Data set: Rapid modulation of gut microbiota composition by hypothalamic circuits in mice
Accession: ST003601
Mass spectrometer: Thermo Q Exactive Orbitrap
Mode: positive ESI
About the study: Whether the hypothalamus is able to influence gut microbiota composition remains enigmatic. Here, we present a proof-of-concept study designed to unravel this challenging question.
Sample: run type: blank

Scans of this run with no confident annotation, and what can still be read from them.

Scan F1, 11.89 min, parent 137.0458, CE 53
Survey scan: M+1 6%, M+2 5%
- major (25-100%): 137.0459 [C5H5N4O+ precursor]
- moderate (5-25%): 55.0293 [C2H3N2+ loss of C3H2N2O]; 82.0400 [C3H4N3+ loss of C2HNO]; 92.0038; 96.0444; 110.0351 [C4H4N3O+ loss of HCN]; 119.0351 [C5H3N4+ loss of H2O]
[M+H]+ of C5H4N4O, probably Hypoxanthine, Oc1ncnc2nc[nH]c12. Likely class: Imidazopyrimidines.
Candidates for C5H4N4O [M+H]+, with the chance of each: Hypoxanthine, Oc1ncnc2nc[nH]c12: 0.79; Allopurinol, Oc1ncnc2n[nH]cc12: 0.05; something else: 0.16

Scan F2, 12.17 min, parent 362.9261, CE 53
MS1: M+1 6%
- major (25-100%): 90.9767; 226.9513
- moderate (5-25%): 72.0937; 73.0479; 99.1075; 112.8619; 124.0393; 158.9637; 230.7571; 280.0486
Reads as inorganic or metal-containing ion.

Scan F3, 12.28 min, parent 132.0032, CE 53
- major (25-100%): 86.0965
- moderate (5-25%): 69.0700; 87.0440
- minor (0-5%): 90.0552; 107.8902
No confident formula. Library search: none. The spectrum may be mixed.

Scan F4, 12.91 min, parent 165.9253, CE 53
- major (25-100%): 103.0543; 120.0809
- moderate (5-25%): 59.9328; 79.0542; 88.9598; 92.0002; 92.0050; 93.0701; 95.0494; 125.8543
No confident formula. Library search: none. The spectrum may be mixed.

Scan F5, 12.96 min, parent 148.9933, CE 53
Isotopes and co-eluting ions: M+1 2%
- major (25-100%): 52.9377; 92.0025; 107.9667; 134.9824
Reads as inorganic or metal-containing ion.

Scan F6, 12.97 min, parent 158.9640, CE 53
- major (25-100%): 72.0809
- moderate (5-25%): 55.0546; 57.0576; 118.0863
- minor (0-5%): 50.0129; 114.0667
No confident formula. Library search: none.

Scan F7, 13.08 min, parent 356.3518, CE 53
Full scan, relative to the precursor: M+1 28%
- major (25-100%): 72.0809 [C4H10N+]; 92.0013; 356.3523 [C22H46NO2+ precursor]
- moderate (5-25%): 64.0568; 70.0654 [C4H8N+]; 75.0501; 90.0914 [C4H12NO+]; 116.9826; 257.2169; 311.2949 [C20H39O2+ loss of C2H7N]
C22H46NO2+; most likely C22H45NO2 as [M+H]+. No structure assigned. Likely class: Fatty Acyls. This scan alone may not settle the call.
Candidates for C22H45NO2 [M+H]+, with the chance of each: 2-(dimethylamino)ethyl octadecanoate, CCCCCCCCCCCCCCCCCC(=O)OCCN(C)C: 0.26; 1-(dimethylamino)ethyl octadecanoate, CCCCCCCCCCCCCCCCCC(=O)OC(C)N(C)C: 0.04; something else: 0.70

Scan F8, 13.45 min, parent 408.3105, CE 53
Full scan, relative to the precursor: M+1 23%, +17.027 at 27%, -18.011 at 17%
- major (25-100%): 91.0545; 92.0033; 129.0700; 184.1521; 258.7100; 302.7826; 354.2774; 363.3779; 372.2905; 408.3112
Best ion formula, uncertain: C24H42NO4+.

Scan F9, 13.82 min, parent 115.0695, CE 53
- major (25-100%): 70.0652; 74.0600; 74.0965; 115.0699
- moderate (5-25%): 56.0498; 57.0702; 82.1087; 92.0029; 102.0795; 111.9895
Composition C4H8N3O+; not identified further. What was isolated is the M+1 isotope of that ion. The spectrum may be mixed.

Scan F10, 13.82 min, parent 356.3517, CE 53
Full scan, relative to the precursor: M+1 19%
- major (25-100%): 72.0808 [C4H10N+]; 356.3532 [C22H46NO2+ precursor]
- moderate (5-25%): 70.0651 [C4H8N+]; 90.0915 [C4H12NO+]; 92.0024; 288.2920; 352.0075
C22H46NO2+; most likely C22H45NO2 as [M+H]+. No structure assigned.

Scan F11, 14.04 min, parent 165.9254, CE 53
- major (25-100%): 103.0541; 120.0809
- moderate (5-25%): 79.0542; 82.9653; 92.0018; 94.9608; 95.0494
No confident formula. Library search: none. The spectrum may be mixed.

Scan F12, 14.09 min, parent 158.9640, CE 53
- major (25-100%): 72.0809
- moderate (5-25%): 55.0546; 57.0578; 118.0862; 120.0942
No confident formula. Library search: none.

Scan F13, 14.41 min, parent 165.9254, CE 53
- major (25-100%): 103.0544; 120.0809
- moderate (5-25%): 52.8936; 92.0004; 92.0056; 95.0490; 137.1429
No confident formula. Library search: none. The spectrum may be mixed.

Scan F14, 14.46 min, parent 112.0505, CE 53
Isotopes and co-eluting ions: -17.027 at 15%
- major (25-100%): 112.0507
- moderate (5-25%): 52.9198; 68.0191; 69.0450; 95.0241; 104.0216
C4H6N3O+; most likely C4H5N3O as [M+H]+. No structure assigned.

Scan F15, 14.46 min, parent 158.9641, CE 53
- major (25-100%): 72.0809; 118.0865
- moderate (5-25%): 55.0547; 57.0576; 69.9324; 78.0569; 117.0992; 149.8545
No confident formula. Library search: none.

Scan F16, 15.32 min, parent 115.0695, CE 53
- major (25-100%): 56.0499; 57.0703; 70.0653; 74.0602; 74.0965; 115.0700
Composition C4H8N3O+; not identified further. What was isolated is the M+1 isotope of that ion.

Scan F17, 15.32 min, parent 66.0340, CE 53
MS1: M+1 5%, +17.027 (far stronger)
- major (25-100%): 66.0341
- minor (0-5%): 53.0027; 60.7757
Best ion formula, uncertain: C4H4N+. This ion alone may not settle the call.

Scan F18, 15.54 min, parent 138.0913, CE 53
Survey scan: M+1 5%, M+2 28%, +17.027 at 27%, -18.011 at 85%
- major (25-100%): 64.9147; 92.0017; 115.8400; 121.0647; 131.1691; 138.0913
Best ion formula, uncertain: C8H12NO+. Some main peaks are unassigned, so the spectrum may be mixed.

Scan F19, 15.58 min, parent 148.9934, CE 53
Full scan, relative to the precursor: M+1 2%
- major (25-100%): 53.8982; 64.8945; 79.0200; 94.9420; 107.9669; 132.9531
Reads as inorganic or metal-containing ion.

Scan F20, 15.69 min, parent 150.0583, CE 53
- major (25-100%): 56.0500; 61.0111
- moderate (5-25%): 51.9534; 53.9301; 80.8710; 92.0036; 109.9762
No confident formula. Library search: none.

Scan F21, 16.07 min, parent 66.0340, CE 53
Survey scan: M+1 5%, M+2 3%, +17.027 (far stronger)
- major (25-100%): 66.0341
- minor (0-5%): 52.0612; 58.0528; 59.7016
Best ion formula, uncertain: C4H4N+. This ion alone may not settle the call.

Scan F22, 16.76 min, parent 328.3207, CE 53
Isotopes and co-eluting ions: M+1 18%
- major (25-100%): 72.0810 [C4H10N+]; 328.3212 [C20H42NO2+ precursor]
- moderate (5-25%): 57.0701 [C4H9+]; 80.8787; 92.0043; 189.1569; 220.2265; 245.0079; 283.2632 [C18H35O2+ loss of C2H7N]
C20H42NO2+; most likely C20H41NO2 as [M+H]+. No structure assigned. This scan alone may not settle the call.
Candidates for C20H41NO2 [M+H]+, with the chance of each: 2-(dimethylamino)ethyl hexadecanoate, CCCCCCCCCCCCCCCC(=O)OCCN(C)C: 0.15; 1-(dimethylamino)ethyl hexadecanoate, CCCCCCCCCCCCCCCC(=O)OC(C)N(C)C: 0.08; something else: 0.77

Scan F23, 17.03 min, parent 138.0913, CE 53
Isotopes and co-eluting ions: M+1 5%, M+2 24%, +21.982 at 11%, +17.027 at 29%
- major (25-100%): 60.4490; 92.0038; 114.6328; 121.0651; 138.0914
Composition C8H12NO+; not identified further.

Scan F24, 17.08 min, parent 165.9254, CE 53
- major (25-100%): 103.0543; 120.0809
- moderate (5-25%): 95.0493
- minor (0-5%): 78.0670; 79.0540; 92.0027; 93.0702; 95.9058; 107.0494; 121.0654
No confident formula. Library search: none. The spectrum may be mixed.

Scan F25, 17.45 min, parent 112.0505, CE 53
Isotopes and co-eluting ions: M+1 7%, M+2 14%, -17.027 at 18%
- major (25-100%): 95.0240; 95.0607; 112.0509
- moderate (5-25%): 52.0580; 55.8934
C4H6N3O+; most likely C4H5N3O as [M+H]+. No structure assigned.

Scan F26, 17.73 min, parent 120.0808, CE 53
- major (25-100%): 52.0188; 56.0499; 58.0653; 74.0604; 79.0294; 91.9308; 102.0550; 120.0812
Composition C8H10N+; not identified further. This ion alone may not settle the call. The spectrum may be mixed.

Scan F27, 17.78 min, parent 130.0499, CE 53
- major (25-100%): 71.0129 [C3H3O2+ loss of C2H5NO]; 88.0394 [C3H6NO2+ loss of C2H2O]
- moderate (5-25%): 57.0701; 74.0963; 84.0808; 89.0790; 92.0039
- minor (0-5%): 57.0727
C5H8NO3+; most likely C5H7NO3 as [M+H]+. No structure assigned. The spectrum may be mixed.

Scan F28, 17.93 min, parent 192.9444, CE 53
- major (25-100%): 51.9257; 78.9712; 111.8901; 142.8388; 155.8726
Reads as inorganic or metal-containing ion.

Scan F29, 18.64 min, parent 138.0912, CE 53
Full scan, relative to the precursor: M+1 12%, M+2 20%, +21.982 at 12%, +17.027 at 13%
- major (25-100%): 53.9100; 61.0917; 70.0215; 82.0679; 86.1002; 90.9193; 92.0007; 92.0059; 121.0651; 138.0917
Best ion formula, uncertain: C8H12NO+. Some main peaks are unassigned, so the spectrum may be mixed.

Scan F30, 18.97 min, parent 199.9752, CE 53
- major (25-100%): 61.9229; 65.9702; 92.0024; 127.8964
Reads as inorganic or metal-containing ion.
